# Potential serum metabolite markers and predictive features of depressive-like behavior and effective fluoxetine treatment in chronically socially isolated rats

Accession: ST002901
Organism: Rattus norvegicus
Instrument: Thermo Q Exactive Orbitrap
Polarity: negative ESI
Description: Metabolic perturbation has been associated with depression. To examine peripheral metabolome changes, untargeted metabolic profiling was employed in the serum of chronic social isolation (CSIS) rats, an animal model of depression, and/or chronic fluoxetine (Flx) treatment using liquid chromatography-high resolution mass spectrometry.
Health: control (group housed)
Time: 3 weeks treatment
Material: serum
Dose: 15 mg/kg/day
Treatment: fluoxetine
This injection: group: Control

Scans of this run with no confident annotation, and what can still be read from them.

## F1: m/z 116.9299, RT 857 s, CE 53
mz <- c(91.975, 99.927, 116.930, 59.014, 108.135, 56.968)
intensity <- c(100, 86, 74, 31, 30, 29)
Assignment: Reads as inorganic or metal-containing ion. The spectrum may be mixed.

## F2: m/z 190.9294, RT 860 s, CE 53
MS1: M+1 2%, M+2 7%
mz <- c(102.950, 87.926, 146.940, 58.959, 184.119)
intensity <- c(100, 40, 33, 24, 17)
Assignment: Reads as inorganic or metal-containing ion.

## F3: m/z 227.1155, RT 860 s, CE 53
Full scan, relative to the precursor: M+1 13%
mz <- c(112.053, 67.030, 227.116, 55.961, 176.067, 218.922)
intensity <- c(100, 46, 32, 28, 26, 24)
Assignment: Candidate ion formulas, none certain: C7H20N2O4P- (score 0.11, explains 52%).

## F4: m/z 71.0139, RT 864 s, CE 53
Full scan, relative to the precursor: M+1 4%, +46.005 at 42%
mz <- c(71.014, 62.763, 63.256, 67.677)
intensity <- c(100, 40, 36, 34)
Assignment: Best ion formula, uncertain: C3H3O2-. May be an in-source fragment. Some main peaks are unassigned, so the spectrum may be mixed.

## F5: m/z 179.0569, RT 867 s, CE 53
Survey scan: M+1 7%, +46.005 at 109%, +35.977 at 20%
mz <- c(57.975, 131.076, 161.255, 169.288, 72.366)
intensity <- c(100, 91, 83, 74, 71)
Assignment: Best ion formula, uncertain: C7H7N4O2-. This scan alone may not settle the call. Some main peaks are unassigned, so the spectrum may be mixed.

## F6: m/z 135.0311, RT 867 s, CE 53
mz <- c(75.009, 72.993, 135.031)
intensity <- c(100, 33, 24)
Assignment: Best ion formula, uncertain: C5H3N4O-. This ion alone may not settle the call. The spectrum may be mixed.

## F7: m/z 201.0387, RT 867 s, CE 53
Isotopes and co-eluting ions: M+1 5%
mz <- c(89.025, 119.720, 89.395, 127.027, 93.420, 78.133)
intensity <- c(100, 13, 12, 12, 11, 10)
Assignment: Best ion formula, uncertain: C7H6N4NaO2-. This ion alone may not settle the call.

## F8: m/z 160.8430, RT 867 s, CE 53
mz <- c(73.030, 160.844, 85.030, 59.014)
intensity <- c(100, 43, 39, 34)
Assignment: Reads as inorganic or metal-containing ion. This scan alone may not settle the call. The spectrum may be mixed.

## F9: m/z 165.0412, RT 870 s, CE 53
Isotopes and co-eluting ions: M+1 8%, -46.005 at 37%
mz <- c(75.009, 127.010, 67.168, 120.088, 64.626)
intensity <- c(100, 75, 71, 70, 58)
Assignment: Best ion formula, uncertain: C6H5N4O2-. Some main peaks are unassigned, so the spectrum may be mixed.

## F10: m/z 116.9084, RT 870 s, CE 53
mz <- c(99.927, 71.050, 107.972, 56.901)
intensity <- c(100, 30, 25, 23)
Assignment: Reads as inorganic or metal-containing ion. The spectrum may be mixed.

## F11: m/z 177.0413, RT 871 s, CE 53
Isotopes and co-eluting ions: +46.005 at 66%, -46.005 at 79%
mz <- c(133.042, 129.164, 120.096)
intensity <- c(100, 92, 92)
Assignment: Best ion formula, uncertain: C7H5N4O2-.

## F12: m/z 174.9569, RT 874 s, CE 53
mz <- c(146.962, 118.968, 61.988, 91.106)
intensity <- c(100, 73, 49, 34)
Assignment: Reads as inorganic or metal-containing ion.

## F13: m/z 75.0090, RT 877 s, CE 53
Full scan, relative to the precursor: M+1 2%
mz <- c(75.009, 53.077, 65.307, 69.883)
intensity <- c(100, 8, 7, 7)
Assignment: The ion is C2H3O3-. This scan alone may not settle the call.

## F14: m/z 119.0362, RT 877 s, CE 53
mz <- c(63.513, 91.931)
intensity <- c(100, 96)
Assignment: Best ion formula, uncertain: C5H3N4-. This scan alone may not settle the call. Some main peaks are unassigned, so the spectrum may be mixed. The spectrum may be mixed.

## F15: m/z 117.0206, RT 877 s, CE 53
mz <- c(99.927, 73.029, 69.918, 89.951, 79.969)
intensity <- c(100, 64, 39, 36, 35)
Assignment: Reads as inorganic or metal-containing ion. The spectrum may be mixed.

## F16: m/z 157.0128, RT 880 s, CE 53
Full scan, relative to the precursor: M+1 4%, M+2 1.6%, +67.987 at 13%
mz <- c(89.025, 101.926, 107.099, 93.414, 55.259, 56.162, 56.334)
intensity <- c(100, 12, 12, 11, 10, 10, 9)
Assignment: Best ion formula, uncertain: C5H2N4NaO-. This ion alone may not settle the call. Some main peaks are unassigned, so the spectrum may be mixed.

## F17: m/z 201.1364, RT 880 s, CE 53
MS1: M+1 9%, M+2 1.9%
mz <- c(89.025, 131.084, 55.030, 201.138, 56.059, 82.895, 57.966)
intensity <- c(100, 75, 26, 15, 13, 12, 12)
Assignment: Unknown.

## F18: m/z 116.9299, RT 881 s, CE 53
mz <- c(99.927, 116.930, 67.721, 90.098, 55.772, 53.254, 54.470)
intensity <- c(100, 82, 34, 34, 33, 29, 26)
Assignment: Reads as inorganic or metal-containing ion. This scan alone may not settle the call. The spectrum may be mixed.

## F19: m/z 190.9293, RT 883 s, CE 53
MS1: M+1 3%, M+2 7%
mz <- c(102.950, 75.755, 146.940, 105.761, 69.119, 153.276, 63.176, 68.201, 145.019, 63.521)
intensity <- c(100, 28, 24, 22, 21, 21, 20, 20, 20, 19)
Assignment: Reads as inorganic or metal-containing ion. This scan alone may not settle the call.

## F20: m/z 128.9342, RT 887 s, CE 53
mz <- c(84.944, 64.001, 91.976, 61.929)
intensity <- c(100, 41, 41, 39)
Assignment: Reads as inorganic or metal-containing ion. The spectrum may be mixed.

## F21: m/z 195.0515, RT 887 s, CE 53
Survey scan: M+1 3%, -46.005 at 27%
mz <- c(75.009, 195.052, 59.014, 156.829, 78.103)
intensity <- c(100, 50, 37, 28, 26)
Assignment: Best ion formula, uncertain: C6H11O7-. This scan alone may not settle the call.

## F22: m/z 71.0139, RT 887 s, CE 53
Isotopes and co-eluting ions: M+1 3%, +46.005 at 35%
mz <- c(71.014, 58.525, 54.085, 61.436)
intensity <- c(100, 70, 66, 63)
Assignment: Best ion formula, uncertain: C3H3O2-. This ion alone may not settle the call. Some main peaks are unassigned, so the spectrum may be mixed.

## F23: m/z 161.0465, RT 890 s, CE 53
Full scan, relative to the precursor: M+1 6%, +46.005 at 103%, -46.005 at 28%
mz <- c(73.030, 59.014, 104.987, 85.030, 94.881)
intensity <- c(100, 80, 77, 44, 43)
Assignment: Best ion formula, uncertain: C7H5N4O-. This ion alone may not settle the call.

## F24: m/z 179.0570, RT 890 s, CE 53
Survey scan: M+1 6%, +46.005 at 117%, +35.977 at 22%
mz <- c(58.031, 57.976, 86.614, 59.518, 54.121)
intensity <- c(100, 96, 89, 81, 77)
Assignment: Best ion formula, uncertain: C7H7N4O2-. This scan alone may not settle the call. Some main peaks are unassigned, so the spectrum may be mixed.

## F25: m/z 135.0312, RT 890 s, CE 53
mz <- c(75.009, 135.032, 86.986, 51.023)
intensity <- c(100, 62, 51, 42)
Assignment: Best ion formula, uncertain: C5H3N4O-. The spectrum may be mixed.

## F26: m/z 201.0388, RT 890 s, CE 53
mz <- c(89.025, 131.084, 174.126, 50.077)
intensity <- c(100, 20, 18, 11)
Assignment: Likely formula C7H8N4O2 ([M+Na-2H]-, ion C7H6N4NaO2-). This ion alone may not settle the call. The spectrum may be mixed.

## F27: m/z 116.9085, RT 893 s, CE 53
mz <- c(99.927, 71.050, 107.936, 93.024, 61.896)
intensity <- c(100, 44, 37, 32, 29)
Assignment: Reads as inorganic or metal-containing ion. The spectrum may be mixed.

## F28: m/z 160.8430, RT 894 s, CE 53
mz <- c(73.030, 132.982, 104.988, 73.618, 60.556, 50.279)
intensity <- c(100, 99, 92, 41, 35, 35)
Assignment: Reads as inorganic or metal-containing ion. The spectrum may be mixed.

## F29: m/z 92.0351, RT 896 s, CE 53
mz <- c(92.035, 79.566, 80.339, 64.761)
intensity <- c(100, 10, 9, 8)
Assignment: Best ion formula, uncertain: C2H6NO3-. This scan alone may not settle the call.

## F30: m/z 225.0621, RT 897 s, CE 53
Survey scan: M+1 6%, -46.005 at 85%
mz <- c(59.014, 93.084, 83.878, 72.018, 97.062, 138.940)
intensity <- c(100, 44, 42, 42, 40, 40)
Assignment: Best ion formula, uncertain: C8H9N4O4-. This ion alone may not settle the call. Some main peaks are unassigned, so the spectrum may be mixed.

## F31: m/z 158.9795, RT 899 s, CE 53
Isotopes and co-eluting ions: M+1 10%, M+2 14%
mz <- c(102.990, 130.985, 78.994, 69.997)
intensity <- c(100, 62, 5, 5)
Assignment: Reads as inorganic or metal-containing ion. This scan alone may not settle the call.

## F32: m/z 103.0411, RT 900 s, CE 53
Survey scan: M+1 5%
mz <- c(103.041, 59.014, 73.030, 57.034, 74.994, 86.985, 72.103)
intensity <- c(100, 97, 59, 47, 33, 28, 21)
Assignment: Unassigned.

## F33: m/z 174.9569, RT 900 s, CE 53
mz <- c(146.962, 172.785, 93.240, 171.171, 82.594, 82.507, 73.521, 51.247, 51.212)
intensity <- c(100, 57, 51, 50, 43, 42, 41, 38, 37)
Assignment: Reads as inorganic or metal-containing ion. This scan alone may not settle the call.

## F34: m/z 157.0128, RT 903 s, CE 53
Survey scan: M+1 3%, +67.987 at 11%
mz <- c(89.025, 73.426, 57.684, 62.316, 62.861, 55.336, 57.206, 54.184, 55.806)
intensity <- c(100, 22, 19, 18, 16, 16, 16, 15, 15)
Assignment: Best ion formula, uncertain: C5H2N4NaO-. This ion alone may not settle the call. Some main peaks are unassigned, so the spectrum may be mixed.
